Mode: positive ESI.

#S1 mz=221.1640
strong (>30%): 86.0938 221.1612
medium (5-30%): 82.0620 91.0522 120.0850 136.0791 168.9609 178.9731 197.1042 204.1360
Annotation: Neutral losses: NH3 to 204.1360. Formula: undetermined. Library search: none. RT = 1.6 min

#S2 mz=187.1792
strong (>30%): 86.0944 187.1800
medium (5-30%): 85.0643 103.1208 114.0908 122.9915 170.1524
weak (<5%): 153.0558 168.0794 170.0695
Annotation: Best ion formula, uncertain: C10H23N2O+. The call may need more than this one scan. RT = 0.8 min

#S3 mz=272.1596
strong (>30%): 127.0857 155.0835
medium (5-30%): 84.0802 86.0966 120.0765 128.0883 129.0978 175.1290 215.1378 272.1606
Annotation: C12H22N3O4+; most likely C12H21N3O4 as [M+H]+. No structure assigned. Class: Carboxylic acids and derivatives. (p = 0.81). RT = 0.5 min.
Peak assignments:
- 272.1606: precursor
- 215.1378: C10H19N2O3+ loss of C2H3NO
- 127.0857: C6H11N2O+
- 86.0966: C5H12N+
- 84.0802: C5H10N+

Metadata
Organism listed for the study: Homo sapiens
Mass spectrometer: maXis
Run details: medium: brain heart infusion broth; extract: SPE, 100% methanol elution; strain: Bacteroides fragilis 3 1 12; setting: anaerobic; method: C18 reverse phase, positive ESI, maXis Impact HD; material: culture supernatant
Study: HMP cultures full set
